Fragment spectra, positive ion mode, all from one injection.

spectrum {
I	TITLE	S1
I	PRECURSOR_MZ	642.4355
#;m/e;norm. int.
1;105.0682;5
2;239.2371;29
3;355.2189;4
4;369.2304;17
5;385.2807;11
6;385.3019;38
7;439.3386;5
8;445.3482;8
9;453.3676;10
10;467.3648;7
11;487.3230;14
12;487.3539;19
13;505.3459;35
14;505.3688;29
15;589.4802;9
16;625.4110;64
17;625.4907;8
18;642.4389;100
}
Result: Neutral losses: NH3 to 625.4110. No formula scored well. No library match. Eluted at 4.7 min.

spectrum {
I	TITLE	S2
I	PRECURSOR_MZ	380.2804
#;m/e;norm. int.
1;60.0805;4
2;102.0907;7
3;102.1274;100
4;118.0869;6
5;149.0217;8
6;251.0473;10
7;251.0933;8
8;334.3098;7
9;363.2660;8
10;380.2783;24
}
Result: Fragments with one fitting formula: 118.0869 C5H12NO2+, 102.1274 C6H16N+. Tentative formulas, best first: C22H38NO4+, score 0.39. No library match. Eluted at 1.2 min.

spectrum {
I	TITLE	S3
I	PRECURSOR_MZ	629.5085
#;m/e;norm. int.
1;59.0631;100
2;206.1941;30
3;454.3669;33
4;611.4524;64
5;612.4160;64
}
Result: Best ion formula, uncertain: C35H69N2O7+. This ion alone may not settle the call. Eluted at 4.9 min.

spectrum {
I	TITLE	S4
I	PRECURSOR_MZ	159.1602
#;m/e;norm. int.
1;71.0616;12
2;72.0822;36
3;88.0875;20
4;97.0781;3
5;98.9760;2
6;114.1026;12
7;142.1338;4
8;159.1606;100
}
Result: Ion C7H19N4+, likely [M+H]+ of C7H18N4; structure open. Eluted at 1.0 min.
Peak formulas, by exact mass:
  159.1606 C7H19N4+ (precursor)
  142.1338 C7H16N3+ (NH3 lost)
  114.1026 C5H12N3+ (C2H7N lost)
  88.0875 C3H10N3+ (C4H9N lost)
  71.0616 C3H7N2+ (C4H12N2 lost)
Ranked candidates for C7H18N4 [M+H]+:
  CN(C)C(=N)NCCCCN (in silico) 20%
  CCNC(=N)NCCCCN 7%
  none of these 73%

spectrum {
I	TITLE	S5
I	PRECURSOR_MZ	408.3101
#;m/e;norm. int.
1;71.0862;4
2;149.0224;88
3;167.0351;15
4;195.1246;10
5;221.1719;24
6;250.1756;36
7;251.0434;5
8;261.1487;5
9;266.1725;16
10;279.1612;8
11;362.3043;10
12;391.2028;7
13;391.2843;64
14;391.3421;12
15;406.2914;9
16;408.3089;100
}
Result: Ion C24H42NO4+, likely [M+NH4]+ of C24H38O4; structure open. Likely class: Benzene and substituted derivatives. Eluted at 3.1 min.
Peak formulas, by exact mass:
  408.3089 C24H42NO4+ (precursor)
  391.2843 C24H39O4+ (NH3 lost)
  362.3043 C23H40NO2+ (CH2O2 lost)
  195.1246 C11H17NO2+•
  167.0351 C8H7O4+
  149.0224 C8H5O3+
  71.0862 C5H11+
Ranked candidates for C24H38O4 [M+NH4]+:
  Bis(2-ethylhexyl) terephthalate, CCCCC(CC)COC(=O)c1ccc(C(=O)OCC(CC)CCCC)cc1 30%
  bis(2-ethylhexyl) benzene-1,3-dicarboxylate, CCCCC(CC)COC(=O)c1cccc(C(=O)OCC(CC)CCCC)c1 9%
  dioctyl benzene-1,4-dicarboxylate, CCCCCCCCOC(=O)c1ccc(C(=O)OCCCCCCCC)cc1 6%
  bis(6-methylheptyl) benzene-1,3-dicarboxylate, CC(C)CCCCCOC(=O)c1cccc(C(=O)OCCCCCC(C)C)c1 4%
  dioctyl benzene-1,3-dicarboxylate, CCCCCCCCOC(=O)c1cccc(C(=O)OCCCCCCCC)c1 4%
  none of these 47%

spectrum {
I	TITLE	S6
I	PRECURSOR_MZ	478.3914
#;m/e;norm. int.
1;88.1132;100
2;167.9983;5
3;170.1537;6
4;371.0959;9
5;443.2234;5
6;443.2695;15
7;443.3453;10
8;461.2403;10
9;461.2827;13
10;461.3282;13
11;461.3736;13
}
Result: Fragments with one fitting formula: 88.1132 C5H14N+. Tentative formulas, best first: C29H52NO4+, score 0.18. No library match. Eluted at 3.2 min.

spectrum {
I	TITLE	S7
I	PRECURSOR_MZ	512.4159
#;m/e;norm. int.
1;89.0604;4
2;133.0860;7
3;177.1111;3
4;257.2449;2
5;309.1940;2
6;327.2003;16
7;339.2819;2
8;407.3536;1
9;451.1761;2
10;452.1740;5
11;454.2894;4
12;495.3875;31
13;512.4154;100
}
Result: Ion C26H58NO8+, likely [M+NH4]+ of C26H54O8; structure open. A better scan would help confirm this. Eluted at 1.7 min.
Peak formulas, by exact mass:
  512.4154 C26H58NO8+ (precursor)
  495.3875 C26H55O8+ (NH3 lost)
  327.2003 C14H31O8+
  177.1111 C8H17O4+
  133.0860 C6H13O3+
  89.0604 C4H9O2+
Ranked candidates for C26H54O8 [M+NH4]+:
  Dodecylheptaglycol, CCCCCCCCCCCCOCCOCCOCCOCCOCCOCCOCCO 38%
  none of these 62%

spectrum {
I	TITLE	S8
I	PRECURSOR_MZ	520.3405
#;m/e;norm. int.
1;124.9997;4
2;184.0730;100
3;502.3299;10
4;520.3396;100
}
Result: Ion C26H51NO7P+, likely [M+H]+ of C26H50NO7P; structure open. Eluted at 1.2 min.
Peak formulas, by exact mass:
  520.3396 C26H51NO7P+ (precursor)
  502.3299 C26H49NO6P+ (H2O lost)
  184.0730 C5H15NO4P+
  124.9997 C2H6O4P+

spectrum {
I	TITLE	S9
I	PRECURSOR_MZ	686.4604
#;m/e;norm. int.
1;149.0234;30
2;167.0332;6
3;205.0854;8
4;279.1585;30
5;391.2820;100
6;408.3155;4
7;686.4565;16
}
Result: Best ion formula, uncertain: C40H64NO8+. This ion alone may not settle the call. Eluted at 3.8 min.
Peak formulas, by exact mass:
  686.4565 C40H64NO8+ (precursor)
  391.2820 C24H39O4+
  279.1585 C16H23O4+
  205.0854 C12H13O3+
  167.0332 C8H7O4+
  149.0234 C8H5O3+

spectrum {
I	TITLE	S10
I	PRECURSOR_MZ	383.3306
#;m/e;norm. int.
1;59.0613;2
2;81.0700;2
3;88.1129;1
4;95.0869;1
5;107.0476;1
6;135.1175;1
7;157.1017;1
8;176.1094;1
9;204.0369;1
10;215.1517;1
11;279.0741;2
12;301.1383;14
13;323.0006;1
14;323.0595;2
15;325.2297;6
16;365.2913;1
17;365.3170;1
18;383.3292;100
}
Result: Best ion formula, uncertain: C27H43O+. This spectrum alone may not be enough to confirm it. Eluted at 1.3 min.

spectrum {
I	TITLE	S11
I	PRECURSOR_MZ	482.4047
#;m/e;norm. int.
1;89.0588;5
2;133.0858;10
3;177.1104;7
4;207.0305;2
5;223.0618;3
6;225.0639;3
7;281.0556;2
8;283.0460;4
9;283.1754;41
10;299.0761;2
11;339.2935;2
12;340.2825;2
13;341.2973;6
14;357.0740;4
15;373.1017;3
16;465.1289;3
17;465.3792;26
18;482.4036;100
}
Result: Ion C25H56NO7+, likely [M+NH4]+ of C25H52O7; structure open. Likely class: Organooxygen compounds. Eluted at 2.1 min.
Peak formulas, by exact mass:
  482.4036 C25H56NO7+ (precursor)
  465.3792 C25H53O7+ (NH3 lost)
  283.1754 C12H27O7+
Ranked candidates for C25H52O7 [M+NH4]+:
  CCCCCCCCCCCCCOCCOCCOCCOCCOCCOCCO 22%
  CCCCCCCCCCCC(C)OCCOCCOCCOCCOCCOCCO (in silico) 10%
  none of these 68%

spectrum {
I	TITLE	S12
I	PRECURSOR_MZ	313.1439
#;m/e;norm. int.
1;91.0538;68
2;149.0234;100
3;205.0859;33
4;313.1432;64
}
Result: Likely Benzyl butyl phthalate, CCCCOC(=O)c1ccccc1C(=O)OCc1ccccc1 or a close isomer (C19H20O4, [M+H]+). Eluted at 2.9 min.
Peak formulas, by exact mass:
  313.1432 C19H21O4+ (precursor)
  205.0859 C12H13O3+
  149.0234 C8H5O3+
  91.0538 C7H7+
Ranked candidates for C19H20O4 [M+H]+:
  Benzyl butyl phthalate, CCCCOC(=O)c1ccccc1C(=O)OCc1ccccc1 45%
  none of these 55%

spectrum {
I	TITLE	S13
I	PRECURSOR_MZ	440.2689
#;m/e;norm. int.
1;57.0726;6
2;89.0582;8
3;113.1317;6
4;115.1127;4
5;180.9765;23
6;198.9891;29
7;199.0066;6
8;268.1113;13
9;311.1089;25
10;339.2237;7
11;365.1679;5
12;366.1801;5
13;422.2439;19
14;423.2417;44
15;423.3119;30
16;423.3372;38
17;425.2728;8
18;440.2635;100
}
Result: Neutral losses: NH3 to 423.2417. Fragments with one fitting formula: 115.1127 C7H15O+, 113.1317 C8H17+. No formula scored well. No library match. Eluted at 1.0 min.

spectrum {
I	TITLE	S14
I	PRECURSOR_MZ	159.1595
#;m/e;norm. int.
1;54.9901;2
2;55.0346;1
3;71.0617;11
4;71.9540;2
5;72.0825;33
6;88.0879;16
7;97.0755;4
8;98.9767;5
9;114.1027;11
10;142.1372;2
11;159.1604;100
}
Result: Ion C7H19N4+, likely [M+H]+ of C7H18N4; structure open. Eluted at 1.3 min.

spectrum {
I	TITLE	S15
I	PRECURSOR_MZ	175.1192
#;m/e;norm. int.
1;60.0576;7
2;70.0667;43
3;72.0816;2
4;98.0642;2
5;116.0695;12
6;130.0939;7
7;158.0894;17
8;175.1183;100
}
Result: The ion is C6H15N4O2+. A better scan would help confirm this. Eluted at 2.3 min.

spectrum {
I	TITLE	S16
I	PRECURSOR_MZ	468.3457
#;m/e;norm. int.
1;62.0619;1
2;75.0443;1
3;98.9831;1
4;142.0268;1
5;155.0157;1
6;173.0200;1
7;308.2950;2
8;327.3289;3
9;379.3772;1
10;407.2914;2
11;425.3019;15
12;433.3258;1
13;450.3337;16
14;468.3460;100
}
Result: Likely the lipid LPE O-18:0 (C23H50NO6P, [M+H]+). Eluted at 2.9 min.
Peak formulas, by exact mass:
  468.3460 C23H51NO6P+ (precursor)
  450.3337 C23H49NO5P+ (H2O lost)
  425.3019 C21H46O6P+ (C2H5N lost)
  407.2914 C21H44O5P+ (C2H7NO lost)
  308.2950 C20H38NO+
  173.0200 C3H10O6P+
  142.0268 C2H9NO4P+
  98.9831 H4O4P+
  75.0443 C3H7O2+

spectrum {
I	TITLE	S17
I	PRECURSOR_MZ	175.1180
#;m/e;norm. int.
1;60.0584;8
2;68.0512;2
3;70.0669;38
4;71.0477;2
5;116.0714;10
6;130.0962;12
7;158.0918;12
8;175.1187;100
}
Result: Best ion formula, uncertain: C6H15N4O2+. A better scan would help confirm this. Eluted at 1.3 min.

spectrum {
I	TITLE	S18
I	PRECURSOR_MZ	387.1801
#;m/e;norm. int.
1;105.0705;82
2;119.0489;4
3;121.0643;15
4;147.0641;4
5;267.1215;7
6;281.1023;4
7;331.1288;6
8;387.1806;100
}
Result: Ion C22H27O6+, likely [M+H]+ of C22H26O6; structure open. Eluted at 0.7 min.
Peak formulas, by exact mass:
  387.1806 C22H27O6+ (precursor)
  281.1023 C14H17O6+
  267.1215 C14H19O5+
  147.0641 C6H11O4+
  121.0643 C8H9O+
  119.0489 C8H7O+
  105.0705 C8H9+
Ranked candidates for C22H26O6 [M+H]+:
  Cc1ccc(C2OC3COC(c4ccc(C)cc4)OC3C(C(O)CO)O2)cc1 51%
  Cc1ccc(C2OCC(C(O)C(O)C3COC(c4ccc(C)cc4)O3)O2)cc1 5%
  none of these 44%

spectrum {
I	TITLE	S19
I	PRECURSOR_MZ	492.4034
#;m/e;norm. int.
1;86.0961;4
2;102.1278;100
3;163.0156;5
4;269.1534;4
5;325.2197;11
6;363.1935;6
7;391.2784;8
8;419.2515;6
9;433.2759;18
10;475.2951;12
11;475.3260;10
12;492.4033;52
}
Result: Best ion formula, uncertain: C30H54NO4+. A better scan would help confirm this. Eluted at 3.4 min.
Peak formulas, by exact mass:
  492.4033 C30H54NO4+ (precursor)
  269.1534 C18H21O2+
  102.1278 C6H16N+
  86.0961 C5H12N+

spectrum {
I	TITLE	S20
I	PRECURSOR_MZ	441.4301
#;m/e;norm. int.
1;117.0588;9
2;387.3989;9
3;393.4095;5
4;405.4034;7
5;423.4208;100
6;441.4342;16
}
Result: Best ion formula, uncertain: C28H57O3+. A better scan would help confirm this. Eluted at 5.2 min.
Peak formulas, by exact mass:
  441.4342 C28H57O3+ (precursor)
  423.4208 C28H55O2+ (H2O lost)
  393.4095 C27H53O+ (CH4O2 lost)
  387.3989 C28H51+ (3 H2O lost)

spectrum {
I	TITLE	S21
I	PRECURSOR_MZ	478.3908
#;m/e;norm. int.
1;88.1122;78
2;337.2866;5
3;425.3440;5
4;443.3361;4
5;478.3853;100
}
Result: The ion is C29H52NO4+. A better scan would help confirm this. Eluted at 3.0 min.
Peak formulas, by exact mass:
  478.3853 C29H52NO4+ (precursor)
  425.3440 C29H45O2+ (2 H2O + NH3 lost)
  88.1122 C5H14N+

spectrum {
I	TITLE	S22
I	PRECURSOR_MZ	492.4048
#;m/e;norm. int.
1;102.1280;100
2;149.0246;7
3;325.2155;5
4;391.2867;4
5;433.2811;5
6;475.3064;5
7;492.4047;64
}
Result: Best ion formula, uncertain: C30H54NO4+. This spectrum alone may not be enough to confirm it. Eluted at 3.7 min.
Peak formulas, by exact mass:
  492.4047 C30H54NO4+ (precursor)
  391.2867 C24H39O4+

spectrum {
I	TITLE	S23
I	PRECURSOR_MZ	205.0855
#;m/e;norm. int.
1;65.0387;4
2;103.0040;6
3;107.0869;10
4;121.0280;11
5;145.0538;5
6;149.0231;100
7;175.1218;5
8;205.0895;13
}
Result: Best ion formula, uncertain: C12H13O3+. A better scan would help confirm this. Eluted at 0.9 min.
Peak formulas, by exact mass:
  149.0231 C8H5O3+ (C4H8 lost)
  121.0280 C7H5O2+ (C5H8O lost)
  65.0387 C5H5+
Ranked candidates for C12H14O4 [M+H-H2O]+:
  Monobutyl phthalate, CCCCOC(=O)c1ccccc1C(=O)O 30%
  none of these 70%

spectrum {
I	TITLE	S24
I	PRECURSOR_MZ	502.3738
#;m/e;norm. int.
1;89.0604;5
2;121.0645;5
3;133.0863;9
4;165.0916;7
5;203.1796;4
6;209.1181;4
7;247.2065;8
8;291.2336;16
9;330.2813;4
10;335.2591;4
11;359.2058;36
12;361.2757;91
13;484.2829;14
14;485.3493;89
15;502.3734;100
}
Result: The ion is C27H52NO7+. Eluted at 1.4 min.
Peak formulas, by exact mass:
  502.3734 C27H52NO7+ (precursor)
  485.3493 C27H49O7+ (NH3 lost)
  359.2058 C18H31O7+
  247.2065 C17H27O+
  209.1181 C12H17O3+
  203.1796 C15H23+
  165.0916 C10H13O2+
  121.0645 C8H9O+

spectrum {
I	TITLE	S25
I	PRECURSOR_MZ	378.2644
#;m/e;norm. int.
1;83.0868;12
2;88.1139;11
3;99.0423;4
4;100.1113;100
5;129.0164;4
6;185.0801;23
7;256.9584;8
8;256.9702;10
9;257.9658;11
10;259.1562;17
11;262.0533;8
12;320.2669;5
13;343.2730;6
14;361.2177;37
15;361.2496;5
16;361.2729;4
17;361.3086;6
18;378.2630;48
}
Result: Ion C22H36NO4+, likely [M+H]+ of C22H35NO4; structure open. A better scan would help confirm this. Eluted at 1.2 min.
Peak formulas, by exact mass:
  378.2630 C22H36NO4+ (precursor)
  259.1562 C16H21NO2+•
  185.0801 C9H13O4+
  100.1113 C6H14N+

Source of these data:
Species: Aedes albopictus
Material: eggs
Method: QTOF positive mode
Time: 11 days post-oviposition
Treatment: long day photoperiod (16h light:8h dark), non-diapause
Title: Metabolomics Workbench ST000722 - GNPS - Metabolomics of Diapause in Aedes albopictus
Tags: Metabolomics Workbench, ST000722, MS analysis
MassIVE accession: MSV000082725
